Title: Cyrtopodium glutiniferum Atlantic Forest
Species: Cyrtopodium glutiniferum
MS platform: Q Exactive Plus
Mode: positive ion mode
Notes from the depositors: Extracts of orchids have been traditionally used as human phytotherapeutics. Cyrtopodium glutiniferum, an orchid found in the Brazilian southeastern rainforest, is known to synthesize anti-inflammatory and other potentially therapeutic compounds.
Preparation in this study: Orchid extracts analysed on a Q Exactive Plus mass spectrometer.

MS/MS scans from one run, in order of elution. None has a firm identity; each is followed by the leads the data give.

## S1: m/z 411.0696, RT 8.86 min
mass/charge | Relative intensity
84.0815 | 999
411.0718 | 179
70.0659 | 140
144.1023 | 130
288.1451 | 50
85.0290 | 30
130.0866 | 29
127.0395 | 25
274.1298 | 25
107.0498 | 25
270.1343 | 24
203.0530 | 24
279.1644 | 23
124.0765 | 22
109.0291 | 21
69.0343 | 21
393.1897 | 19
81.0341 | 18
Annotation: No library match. No confident formula. Low-mass fragments fit 144.1023 C7H14NO2+, 84.0815 C5H10N+, 70.0659 C4H8N+.

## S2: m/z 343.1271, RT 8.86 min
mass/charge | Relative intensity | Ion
343.1266 | 999 | C16H20N2NaO5+ (precursor)
86.0973 | 306 | C5H12N+
137.0602 | 296 | C8H9O2+
327.2020 | 218 | 
89.0605 | 191 | C4H9O2+
206.0425 | 139 | C8H9NNaO4+
204.0641 | 122 | C9H11NNaO3+
107.0498 | 100 | C7H7O+
227.1764 | 91 | 
133.0864 | 91 | C6H13O3+
72.0815 | 88 | C4H10N+
325.1436 | 85 | 
207.0505 | 81 | C8H10NNaO4+•
181.0504 | 78 | C9H9O4+
116.0709 | 72 | C5H10NO2+
70.0659 | 67 | C4H8N+
85.0289 | 60 | C4H5O2+
190.0503 | 41 | C10H8NO3+
177.0915 | 39 | C11H13O2+
81.0706 | 38 | C6H9+
175.0761 | 37 | C11H11O2+
157.0652 | 36 | C11H9O+
Annotation: Ion formula probably C16H20N2NaO5+. Another ion of the same compound would help confirm this.

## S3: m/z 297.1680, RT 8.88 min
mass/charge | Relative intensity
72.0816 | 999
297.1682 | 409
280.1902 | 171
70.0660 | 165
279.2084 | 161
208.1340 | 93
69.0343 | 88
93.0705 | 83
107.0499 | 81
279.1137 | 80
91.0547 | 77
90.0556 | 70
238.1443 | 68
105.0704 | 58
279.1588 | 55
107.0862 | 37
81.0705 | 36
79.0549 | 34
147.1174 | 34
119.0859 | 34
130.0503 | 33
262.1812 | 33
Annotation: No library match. No confident formula. Low-mass fragments fit 105.0704 C8H9+, 93.0705 C7H9+, 91.0547 C7H7+, 90.0556 C3H8NO2+, 72.0816 C4H10N+, 69.0343 C4H5O+.

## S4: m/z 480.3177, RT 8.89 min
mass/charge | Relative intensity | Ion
219.1746 | 999 | C15H23O+
137.0600 | 767 | C8H9O2+
70.0658 | 582 | C4H8N+
237.1853 | 563 | C15H25O2+
255.1600 | 520 | C14H23O4+
81.0705 | 491 | C6H9+
86.0970 | 491 | C5H12N+
273.1705 | 480 | C14H25O5+
133.1013 | 446 | C10H13+
107.0497 | 238 | C7H7O+
95.0860 | 221 | C7H11+
201.1644 | 199 | C15H21+
120.0816 | 189 | C8H10N+
220.1787 | 177 | 
136.0760 | 169 | C8H10NO+
93.0704 | 168 | C7H9+
107.0862 | 165 | C8H11+
462.1891 | 151 | 
179.1075 | 146 | C11H15O2+
197.1174 | 143 | C11H17O3+
105.0707 | 140 | C8H9+
85.0288 | 139 | C4H5O2+
Annotation: Ion formula probably C23H46NO9+.

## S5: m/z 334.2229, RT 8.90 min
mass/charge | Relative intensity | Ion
253.1438 | 999 | C14H21O4+ (loss of C2H11NO2)
137.0603 | 682 | C8H9O2+
334.2224 | 679 | C16H32NO6+ (precursor)
60.0453 | 659 | 
84.0817 | 595 | 
271.1542 | 514 | 
181.0871 | 503 | C10H13O3+
109.0654 | 417 | C7H9O+
95.0498 | 364 | C6H7O+
289.1643 | 350 | 
93.0704 | 271 | C7H9+
193.1228 | 270 | 
107.0498 | 217 | C7H7O+
167.1073 | 211 | C10H15O2+
235.1342 | 209 | C14H19O3+ (loss of C2H13NO3)
317.1473 | 127 | 
91.0548 | 124 | C7H7+
107.0860 | 112 | C8H11+
95.0862 | 107 | C7H11+
81.0706 | 107 | C6H9+
317.1136 | 105 | 
85.0291 | 104 | C4H5O2+
Annotation: Ion formula probably C16H32NO6+.

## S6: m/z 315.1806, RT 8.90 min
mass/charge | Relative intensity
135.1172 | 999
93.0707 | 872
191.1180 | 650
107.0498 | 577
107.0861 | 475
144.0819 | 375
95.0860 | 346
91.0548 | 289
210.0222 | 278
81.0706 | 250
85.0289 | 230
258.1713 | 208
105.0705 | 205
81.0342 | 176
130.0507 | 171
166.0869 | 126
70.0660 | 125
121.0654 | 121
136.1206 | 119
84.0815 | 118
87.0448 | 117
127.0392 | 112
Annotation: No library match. No confident formula. Precursor loses C6H12O6 to 135.1172. Low-mass fragments fit 144.0819 C10H10N+, 135.1172 C10H15+, 127.0392 C6H7O3+, 121.0654 C8H9O+, 107.0861 C8H11+, 107.0498 C7H7O+, 105.0705 C8H9+, 95.0860 C7H11+, 93.0707 C7H9+, 91.0548 C7H7+, 87.0448 C4H7O2+, 85.0289 C4H5O2+, 84.0815 C5H10N+, 81.0706 C6H9+, 81.0342 C5H5O+, 70.0660 C4H8N+.

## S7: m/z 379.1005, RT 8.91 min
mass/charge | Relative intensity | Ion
379.1011 | 999 | C16H20NaO9+ (precursor)
335.1110 | 102 | C15H20NaO7+ (loss of CO2)
336.1144 | 20 | 
293.1002 | 17 | C13H18NaO6+ (loss of C3H2O3)
271.0430 | 12 | C9H12NaO8+
107.0497 | 6 | C7H7O+
153.0552 | 6 | C8H9O3+
227.0536 | 6 | C8H12NaO6+
200.1374 | 6 | 
85.0655 | 5 | C5H9O+
91.0548 | 5 | C7H7+
Annotation: Tentatively O=C(O)CC(=O)OCC1OC(OCc2ccccc2)C(O)C(O)C1O or a related isomer (C16H20O9, [M+Na]+).
Ranked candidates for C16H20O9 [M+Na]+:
  O=C(O)CC(=O)OCC1OC(OCc2ccccc2)C(O)C(O)C1O: 0.65
  Cc1ccc(OC2OC(COC(=O)CC(=O)O)C(O)C(O)C2O)cc1 (in silico): 0.03
  none of these: 0.32

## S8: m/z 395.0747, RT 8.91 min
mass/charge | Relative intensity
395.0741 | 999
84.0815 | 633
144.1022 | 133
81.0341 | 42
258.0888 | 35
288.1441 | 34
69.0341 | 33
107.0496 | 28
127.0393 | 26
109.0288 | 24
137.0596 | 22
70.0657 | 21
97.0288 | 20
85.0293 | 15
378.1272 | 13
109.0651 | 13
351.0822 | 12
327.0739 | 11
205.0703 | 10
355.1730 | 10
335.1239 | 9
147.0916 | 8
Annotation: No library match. No confident formula. Low-mass fragments fit 144.1022 C7H14NO2+, 84.0815 C5H10N+, 81.0341 C5H5O+, 69.0341 C4H5O+.

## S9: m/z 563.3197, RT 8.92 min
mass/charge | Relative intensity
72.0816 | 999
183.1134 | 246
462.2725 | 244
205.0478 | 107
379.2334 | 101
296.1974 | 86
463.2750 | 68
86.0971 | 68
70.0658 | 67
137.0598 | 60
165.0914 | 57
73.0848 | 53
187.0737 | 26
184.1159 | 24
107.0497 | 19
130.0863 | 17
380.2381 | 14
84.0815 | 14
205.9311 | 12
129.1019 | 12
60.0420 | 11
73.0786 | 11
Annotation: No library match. No confident formula. Low-mass fragments fit 86.0971 C5H12N+, 72.0816 C4H10N+, 70.0658 C4H8N+.

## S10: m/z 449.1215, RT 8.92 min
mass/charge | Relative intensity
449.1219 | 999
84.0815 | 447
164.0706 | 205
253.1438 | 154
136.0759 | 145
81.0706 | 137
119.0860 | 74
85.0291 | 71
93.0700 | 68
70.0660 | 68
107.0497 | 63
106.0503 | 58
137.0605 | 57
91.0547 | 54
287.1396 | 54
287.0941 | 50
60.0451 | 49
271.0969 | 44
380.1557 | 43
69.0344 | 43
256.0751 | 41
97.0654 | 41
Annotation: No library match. No confident formula. Low-mass fragments fit 137.0605 C8H9O2+, 119.0860 C9H11+, 107.0497 C7H7O+, 106.0503 C3H8NO3+, 97.0654 C6H9O+, 93.0700 C7H9+, 91.0547 C7H7+, 85.0291 C4H5O2+, 84.0815 C5H10N+, 81.0706 C6H9+, 60.0451 C2H6NO+.

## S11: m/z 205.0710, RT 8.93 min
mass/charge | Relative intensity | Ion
116.0534 | 999 | 
85.0292 | 997 | C4H5O2+
149.0238 | 985 | 
81.0343 | 983 | C5H5O+
97.0291 | 743 | C5H5O2+
188.0710 | 680 | 
69.0344 | 581 | C4H5O+
109.0291 | 432 | C6H5O2+ (loss of C2H8O4)
88.0223 | 426 | 
127.0395 | 410 | C6H7O3+ (loss of C2H6O3)
146.0603 | 324 | 
105.0706 | 321 | 
99.0448 | 262 | C5H7O2+
57.0709 | 237 | C4H9+
160.0758 | 177 | 
108.0450 | 158 | 
187.0875 | 146 | 
187.0612 | 146 | C8H11O5+ (loss of H2O)
150.0273 | 131 | 
178.0859 | 126 | 
91.0549 | 117 | C7H7+
71.0498 | 116 | C4H7O+
Annotation: The ion is C8H13O6+.

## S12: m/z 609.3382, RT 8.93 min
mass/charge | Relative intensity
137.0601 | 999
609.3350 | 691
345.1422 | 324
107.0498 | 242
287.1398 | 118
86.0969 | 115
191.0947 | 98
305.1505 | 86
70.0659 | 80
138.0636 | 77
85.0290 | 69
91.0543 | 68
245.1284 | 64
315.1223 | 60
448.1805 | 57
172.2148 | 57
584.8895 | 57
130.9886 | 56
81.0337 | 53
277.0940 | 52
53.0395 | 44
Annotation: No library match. No confident formula. Low-mass fragments fit 107.0498 C7H7O+, 91.0543 C7H7+, 86.0969 C5H12N+, 85.0290 C4H5O2+, 81.0337 C5H5O+, 70.0659 C4H8N+.

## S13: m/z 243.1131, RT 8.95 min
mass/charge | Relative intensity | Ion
243.1130 | 999 | C14H15N2O2+ (precursor)
107.0498 | 766 | C7H7O+
121.0655 | 668 | C8H9O+
137.0711 | 549 | C7H9N2O+
81.0706 | 309 | C6H9+
123.0560 | 224 | C6H7N2O+
67.0550 | 192 | C5H7+
102.0920 | 189 | 
226.0995 | 168 | 
81.0341 | 151 | C5H5O+
91.0549 | 151 | C7H7+
123.1172 | 145 | 
86.0970 | 129 | 
179.1069 | 122 | 
93.0704 | 118 | C7H9+
133.1018 | 117 | C10H13+
95.0863 | 115 | C7H11+
225.1254 | 114 | 
207.1140 | 111 | 
109.1017 | 111 | 
83.0498 | 108 | C5H7O+
119.0862 | 107 | C9H11+
Annotation: Ion formula probably C14H15N2O2+.

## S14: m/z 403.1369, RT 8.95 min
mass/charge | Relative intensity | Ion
403.1377 | 999 | C19H24NaO8+ (precursor)
206.0555 | 325 | C9H11NaO4+•
207.0592 | 39 | 
191.0322 | 22 | C8H8NaO4+
Annotation: Tentatively COc1cc(C(O)C(CO)Oc2c(OC)cc(CO)cc2OC)ccc1O or a related isomer (C19H24O8, [M+Na]+).
Ranked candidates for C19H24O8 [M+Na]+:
  COc1cc(C(O)C(CO)Oc2c(OC)cc(CO)cc2OC)ccc1O: 0.48
  none of these: 0.52

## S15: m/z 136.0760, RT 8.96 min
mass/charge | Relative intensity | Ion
136.0763 | 999 | C8H10NO+ (precursor)
122.0368 | 839 | 
81.0706 | 534 | C6H9+ (loss of C2HNO)
91.0549 | 379 | C7H7+ (loss of CH3NO)
95.0863 | 299 | 
94.0420 | 224 | C6H6O+•
109.0766 | 195 | 
93.0706 | 189 | C7H9+ (loss of HNCO)
79.0550 | 157 | C6H7+ (loss of C2H3NO)
109.0653 | 156 | C7H9O+ (loss of HCN)
67.0551 | 135 | C5H7+ (loss of C3H3NO)
95.0499 | 133 | C6H7O+ (loss of C2H3N)
109.1018 | 119 | 
108.0896 | 95 | 
55.0187 | 85 | C3H3O+ (loss of C5H7N)
119.0497 | 84 | C8H7O+ (loss of NH3)
81.0343 | 68 | C5H5O+ (loss of C3H5N)
108.0815 | 62 | C7H10N+ (loss of CO)
94.0740 | 60 | 
119.0609 | 55 | 
110.0608 | 51 | C6H8NO+ (loss of C2H2)
94.0659 | 47 | C6H8N+ (loss of C2H2O)
Annotation: The ion is C8H10NO+.

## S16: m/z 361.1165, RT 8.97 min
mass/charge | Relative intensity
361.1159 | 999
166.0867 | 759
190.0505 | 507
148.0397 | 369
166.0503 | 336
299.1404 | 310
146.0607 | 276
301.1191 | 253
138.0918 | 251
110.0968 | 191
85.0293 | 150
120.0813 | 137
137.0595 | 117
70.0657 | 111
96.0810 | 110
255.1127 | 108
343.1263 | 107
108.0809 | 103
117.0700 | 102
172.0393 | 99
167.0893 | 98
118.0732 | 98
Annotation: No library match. No confident formula. Low-mass fragments fit 166.0503 C8H8NO3+, 148.0397 C8H6NO2+, 138.0918 C8H12NO+, 120.0813 C8H10N+, 110.0968 C7H12N+, 108.0809 C7H10N+, 96.0810 C6H10N+, 85.0293 C4H5O2+, 70.0657 C4H8N+.

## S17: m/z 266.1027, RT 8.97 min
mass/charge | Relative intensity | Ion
120.0813 | 999 | C8H10N+ phenylalanine immonium
202.0869 | 267 | C12H12NO2+ (loss of CH2O2 + H2O)
166.0868 | 192 | C9H12NO2+ from *NC(Cc1ccccc1)C(=O)O
101.0240 | 158 | C4H5O3+ from *C(=O)CCC(=O)O
220.0972 | 109 | C12H14NO3+ (loss of CH2O2)
221.1285 | 100 | 
248.0923 | 97 | C13H14NO4+ (loss of H2O)
121.0846 | 89 | 
266.1040 | 82 | C13H16NO5+ (precursor)
73.0294 | 72 | C3H5O2+
107.0498 | 59 | C7H7O+
159.0685 | 58 | 
103.0547 | 51 | C8H7+
98.9848 | 48 | 
131.0495 | 44 | C9H7O+
91.0546 | 41 | C7H7+ benzyl/tropylium
105.0705 | 36 | 
149.0601 | 35 | 
177.0551 | 34 | 
121.0655 | 33 | 
249.1239 | 31 | 
230.0819 | 30 | 
Annotation: Likely N-succinyl-phenylalanine, O=C(O)CCC(=O)NC(Cc1ccccc1)C(=O)O (C13H15NO5, [M+H]+).
Ranked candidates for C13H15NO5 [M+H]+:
  N-succinyl-phenylalanine, O=C(O)CCC(=O)NC(Cc1ccccc1)C(=O)O: 0.72
  none of these: 0.28

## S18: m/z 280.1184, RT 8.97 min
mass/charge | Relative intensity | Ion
177.0551 | 999 | C10H9O3+
145.0288 | 416 | C9H5O2+
178.0587 | 142 | 
235.0863 | 109 | 
263.1669 | 103 | 
264.1034 | 94 | 
237.1031 | 92 | 
117.0339 | 84 | C8H5O+
105.0704 | 78 | C8H9+
203.0342 | 68 | C11H7O4+ (loss of C3H11NO)
146.0322 | 65 | 
149.0237 | 65 | C8H5O3+
138.0554 | 57 | C7H8NO2+
150.0273 | 57 | 
149.0600 | 49 | C9H9O2+
280.1177 | 48 | C14H18NO5+ (precursor)
86.0973 | 46 | C5H12N+
217.0756 | 41 | 
253.0614 | 38 | 
157.0291 | 37 | 
107.0498 | 36 | 
245.1541 | 35 | 
Annotation: Ion formula probably C14H18NO5+.

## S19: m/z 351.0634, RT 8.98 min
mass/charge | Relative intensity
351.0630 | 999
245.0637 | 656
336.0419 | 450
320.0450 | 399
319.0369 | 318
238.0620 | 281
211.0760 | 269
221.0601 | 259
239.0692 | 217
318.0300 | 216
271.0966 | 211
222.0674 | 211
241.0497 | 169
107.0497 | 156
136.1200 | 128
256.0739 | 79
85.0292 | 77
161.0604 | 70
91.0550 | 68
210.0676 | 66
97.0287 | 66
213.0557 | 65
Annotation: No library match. No confident formula. Low-mass fragments fit 107.0497 C7H7O+, 97.0287 C5H5O2+, 91.0550 C7H7+, 85.0292 C4H5O2+.

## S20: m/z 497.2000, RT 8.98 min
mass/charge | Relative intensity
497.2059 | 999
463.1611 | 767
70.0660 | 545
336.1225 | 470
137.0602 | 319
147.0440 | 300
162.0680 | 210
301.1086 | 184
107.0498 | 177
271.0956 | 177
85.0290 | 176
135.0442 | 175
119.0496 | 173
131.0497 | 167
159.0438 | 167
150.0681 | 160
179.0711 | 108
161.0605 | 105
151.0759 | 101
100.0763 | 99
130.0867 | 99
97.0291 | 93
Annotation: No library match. No confident formula. Low-mass fragments fit 130.0867 C6H12NO2+, 107.0498 C7H7O+, 100.0763 C5H10NO+, 97.0291 C5H5O2+, 85.0290 C4H5O2+.

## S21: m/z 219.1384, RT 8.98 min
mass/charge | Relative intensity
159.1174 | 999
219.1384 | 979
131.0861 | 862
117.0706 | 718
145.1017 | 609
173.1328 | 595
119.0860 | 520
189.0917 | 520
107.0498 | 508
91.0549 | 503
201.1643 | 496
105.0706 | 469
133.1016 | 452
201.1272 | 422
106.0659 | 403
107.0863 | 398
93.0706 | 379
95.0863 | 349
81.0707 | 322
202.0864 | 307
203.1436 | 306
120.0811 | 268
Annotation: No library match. No confident formula. Precursor loses CH2O2 to 173.1328, C2H4O2 to 159.1174. Low-mass fragments fit 173.1328 C13H17+, 159.1174 C12H15+, 145.1017 C11H13+, 133.1016 C10H13+, 131.0861 C10H11+, 119.0860 C9H11+, 117.0706 C9H9+, 107.0863 C8H11+, 107.0498 C7H7O+, 105.0706 C8H9+, 95.0863 C7H11+, 93.0706 C7H9+, 91.0549 C7H7+, 81.0707 C6H9+.

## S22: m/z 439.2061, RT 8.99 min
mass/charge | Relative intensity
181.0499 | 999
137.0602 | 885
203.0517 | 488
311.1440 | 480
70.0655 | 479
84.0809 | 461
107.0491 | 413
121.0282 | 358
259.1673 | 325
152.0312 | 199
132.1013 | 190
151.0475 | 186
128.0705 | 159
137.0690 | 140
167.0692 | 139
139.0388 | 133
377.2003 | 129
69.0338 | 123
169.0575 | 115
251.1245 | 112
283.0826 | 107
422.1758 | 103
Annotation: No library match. No confident formula. Low-mass fragments fit 84.0809 C5H10N+, 70.0655 C4H8N+, 69.0338 C4H5O+.
